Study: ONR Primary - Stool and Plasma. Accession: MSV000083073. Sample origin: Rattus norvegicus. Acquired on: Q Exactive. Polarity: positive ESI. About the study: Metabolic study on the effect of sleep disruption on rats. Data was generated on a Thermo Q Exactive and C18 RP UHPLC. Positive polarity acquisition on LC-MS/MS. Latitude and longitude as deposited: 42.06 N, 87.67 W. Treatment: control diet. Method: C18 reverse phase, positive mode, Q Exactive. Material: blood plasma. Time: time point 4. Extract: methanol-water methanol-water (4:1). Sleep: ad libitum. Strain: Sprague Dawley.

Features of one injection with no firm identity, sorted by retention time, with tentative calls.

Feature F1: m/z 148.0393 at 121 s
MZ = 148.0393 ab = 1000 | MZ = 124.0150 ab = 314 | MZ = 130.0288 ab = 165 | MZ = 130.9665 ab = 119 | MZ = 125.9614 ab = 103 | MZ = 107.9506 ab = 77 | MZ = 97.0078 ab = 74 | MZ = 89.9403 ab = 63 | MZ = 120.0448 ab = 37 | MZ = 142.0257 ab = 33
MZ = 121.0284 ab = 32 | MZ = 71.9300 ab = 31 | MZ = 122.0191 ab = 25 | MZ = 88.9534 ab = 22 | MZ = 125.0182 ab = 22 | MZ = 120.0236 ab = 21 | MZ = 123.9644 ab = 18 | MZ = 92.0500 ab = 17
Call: The ion is C8H6NO2+.

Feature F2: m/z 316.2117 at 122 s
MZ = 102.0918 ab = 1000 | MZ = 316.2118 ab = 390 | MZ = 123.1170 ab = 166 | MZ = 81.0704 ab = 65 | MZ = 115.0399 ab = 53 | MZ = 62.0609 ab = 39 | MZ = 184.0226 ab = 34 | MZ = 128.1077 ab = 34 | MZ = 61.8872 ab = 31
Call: Ion C16H30NO5+, likely [M+H]+ of C16H29NO5; structure open. Class: Fatty Acyls. Estimated probability 0.89.
Chance of each structure for C16H29NO5 [M+H]+: COC(=O)CCC(=O)OCCN1C(C)(C)CC(O)CC1(C)C (0.11); CC1(C)CC(OC(=O)CCCC(=O)O)CC(C)(C)N1CCO (in silico) (0.03); COC(=O)CCC(=O)OC1CC(C)(C)N(CCO)C(C)(C)C1 (in silico) (0.03); none of these (0.83)
Peaks: m/z 81.0704 C6H9+; m/z 102.0918 C5H12NO+; m/z 115.0399 C5H7O3+; m/z 123.1170 C9H15+; m/z 316.2118 C16H30NO5+ precursor

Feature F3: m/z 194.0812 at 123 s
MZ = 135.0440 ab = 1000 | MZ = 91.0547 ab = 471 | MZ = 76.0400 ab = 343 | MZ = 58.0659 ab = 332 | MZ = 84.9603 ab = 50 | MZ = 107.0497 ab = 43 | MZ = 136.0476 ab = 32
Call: [M+H]+ of C10H11NO3, probably Phenylacetylglycine, O=C(O)CNC(=O)Cc1ccccc1. Class: Carboxylic acids and derivatives. Estimated probability 0.89.
Chance of each structure for C10H11NO3 [M+H]+: Phenylacetylglycine, O=C(O)CNC(=O)Cc1ccccc1 (0.89); none of these (0.11)
Peaks: m/z 58.0659 C3H8N+; m/z 76.0400 C2H6NO2+; m/z 91.0547 C7H7+ benzyl/tropylium; m/z 107.0497 C7H7O+ (loss of C3H5NO2); m/z 135.0440 C8H7O2+ (loss of C2H5NO)

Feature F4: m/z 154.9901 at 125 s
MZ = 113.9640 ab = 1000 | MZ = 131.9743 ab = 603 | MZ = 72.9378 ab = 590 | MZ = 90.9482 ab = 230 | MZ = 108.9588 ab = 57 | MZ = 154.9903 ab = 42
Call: Reads as inorganic or metal-containing ion. Estimated probability 0.80.

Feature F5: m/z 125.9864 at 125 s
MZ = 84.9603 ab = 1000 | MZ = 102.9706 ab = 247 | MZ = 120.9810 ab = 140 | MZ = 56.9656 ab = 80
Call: Probably not a sample metabolite as such: calcium adduct ion, CaC3H4NO2+. Estimated probability 0.65.

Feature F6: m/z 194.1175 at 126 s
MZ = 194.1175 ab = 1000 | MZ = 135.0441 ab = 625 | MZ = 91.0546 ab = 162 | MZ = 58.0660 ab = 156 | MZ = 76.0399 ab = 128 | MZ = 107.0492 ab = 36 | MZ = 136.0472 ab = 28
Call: [M]+ of C11H16NO2; best candidate, uncertain: (4-carboxyphenyl)methyl-trimethylazanium, C[N+](C)(C)Cc1ccc(C(=O)O)cc1. Estimated probability 0.55.
Chance of each structure for C11H16NO2 [M]+: (4-carboxyphenyl)methyl-trimethylazanium, C[N+](C)(C)Cc1ccc(C(=O)O)cc1 (0.55); (3-carboxyphenyl)methyl-trimethylazanium, C[N+](C)(C)Cc1cccc(C(=O)O)c1 (0.06); none of these (0.39)
Peaks: m/z 58.0660 C3H8N+; m/z 76.0399 C2H6NO2+; m/z 91.0546 C7H7+; m/z 107.0492 C7H7O+ (loss of C4H9NO); m/z 135.0441 C8H7O2+ (loss of C3H9N); m/z 194.1175 C11H16NO2+ precursor

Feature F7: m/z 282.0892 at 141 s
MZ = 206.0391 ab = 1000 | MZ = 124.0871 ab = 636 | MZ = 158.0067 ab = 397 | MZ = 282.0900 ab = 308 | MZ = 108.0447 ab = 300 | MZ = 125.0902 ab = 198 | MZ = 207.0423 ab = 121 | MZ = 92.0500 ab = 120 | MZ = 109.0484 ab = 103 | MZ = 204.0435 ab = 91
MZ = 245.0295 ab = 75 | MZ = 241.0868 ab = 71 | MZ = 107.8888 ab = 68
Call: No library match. No formula scored well. Small ions: 124.0871 C6H10N3+, 108.0447 C6H6NO+, 92.0500 C6H6N+.

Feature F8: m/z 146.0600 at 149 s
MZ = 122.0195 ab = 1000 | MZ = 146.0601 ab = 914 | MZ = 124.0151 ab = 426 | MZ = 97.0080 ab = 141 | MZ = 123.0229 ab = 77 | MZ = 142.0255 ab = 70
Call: The ion is C9H8NO+. Much of the strong signal is not assigned to this ion.

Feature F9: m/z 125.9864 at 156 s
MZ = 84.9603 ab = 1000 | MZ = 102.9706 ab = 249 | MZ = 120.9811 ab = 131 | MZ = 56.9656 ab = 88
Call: Probably not a sample metabolite as such: calcium adduct ion, CaC3H4NO2+. Estimated probability 0.65.

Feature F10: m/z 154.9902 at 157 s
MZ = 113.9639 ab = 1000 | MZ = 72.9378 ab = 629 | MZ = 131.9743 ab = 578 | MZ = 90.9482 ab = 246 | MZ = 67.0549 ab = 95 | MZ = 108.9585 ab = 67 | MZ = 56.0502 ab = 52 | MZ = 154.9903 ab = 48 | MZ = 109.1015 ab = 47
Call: Reads as inorganic or metal-containing ion. Estimated probability 0.80.

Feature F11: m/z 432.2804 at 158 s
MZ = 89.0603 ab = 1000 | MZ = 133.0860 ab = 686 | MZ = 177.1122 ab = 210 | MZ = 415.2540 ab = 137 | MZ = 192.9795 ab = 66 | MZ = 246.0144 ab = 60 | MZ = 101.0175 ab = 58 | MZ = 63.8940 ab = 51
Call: [M+NH4]+ of C18H38O10, probably Nonaethylene glycol, OCCOCCOCCOCCOCCOCCOCCOCCOCCO. Class: Organooxygen compounds. Estimated probability 0.87.
Chance of each structure for C18H38O10 [M+NH4]+: Nonaethylene glycol, OCCOCCOCCOCCOCCOCCOCCOCCOCCO (0.87); none of these (0.13)
Peaks: m/z 89.0603 C4H9O2+ (*CCOCCO); m/z 133.0860 C6H13O3+ (*CCOCCOCCO); m/z 177.1122 C8H17O4+ (*CCOCCOCCOCCO); m/z 415.2540 C18H39O10+ (loss of NH3)

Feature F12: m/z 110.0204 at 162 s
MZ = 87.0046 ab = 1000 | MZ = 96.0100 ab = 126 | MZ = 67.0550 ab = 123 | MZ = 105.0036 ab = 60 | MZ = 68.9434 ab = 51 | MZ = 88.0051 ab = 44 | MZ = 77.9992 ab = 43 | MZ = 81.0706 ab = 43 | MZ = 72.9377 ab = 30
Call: Probably not a sample metabolite as such: magnesium adduct ion, MgC2H4N3O+. This scan alone may not settle the call. Estimated probability 0.90.

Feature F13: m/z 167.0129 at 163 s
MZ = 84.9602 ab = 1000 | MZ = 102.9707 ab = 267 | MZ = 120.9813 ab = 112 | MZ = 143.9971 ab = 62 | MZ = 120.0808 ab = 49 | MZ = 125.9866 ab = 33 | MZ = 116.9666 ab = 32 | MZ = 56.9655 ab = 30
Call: Reads as inorganic or metal-containing ion. Estimated probability 0.80.

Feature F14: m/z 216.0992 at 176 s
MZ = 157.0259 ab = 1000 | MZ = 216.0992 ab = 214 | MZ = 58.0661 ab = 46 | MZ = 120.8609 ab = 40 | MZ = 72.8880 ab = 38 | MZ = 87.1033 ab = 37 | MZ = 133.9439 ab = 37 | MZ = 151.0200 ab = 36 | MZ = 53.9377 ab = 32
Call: Ion C11H15NNaO2+, likely [M+Na]+ of C11H15NO2; structure open. This scan alone may not settle the call. Estimated probability 0.73.
Peaks: m/z 58.0661 C3H8N+; m/z 157.0259 C8H6NaO2+ (loss of C3H9N); m/z 216.0992 C11H15NNaO2+ precursor

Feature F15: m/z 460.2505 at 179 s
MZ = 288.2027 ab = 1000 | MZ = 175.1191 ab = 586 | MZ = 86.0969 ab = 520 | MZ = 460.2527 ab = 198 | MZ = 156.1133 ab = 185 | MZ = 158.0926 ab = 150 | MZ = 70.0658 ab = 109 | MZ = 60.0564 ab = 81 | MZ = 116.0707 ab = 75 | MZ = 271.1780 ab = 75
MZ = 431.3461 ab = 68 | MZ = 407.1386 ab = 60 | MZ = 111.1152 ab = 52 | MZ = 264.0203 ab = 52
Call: Ion C18H34N7O7+, likely [M+H]+ of C18H33N7O7; structure open. Class: Polypeptides. Estimated probability 0.74.
Peaks: m/z 70.0658 C4H8N+; m/z 86.0969 C5H12N+; m/z 116.0707 C5H10NO2+; m/z 156.1133 C7H14N3O+; m/z 158.0926 C6H12N3O2+; m/z 175.1191 C6H15N4O2+; m/z 288.2027 C12H26N5O3+; m/z 460.2527 C18H34N7O7+ precursor
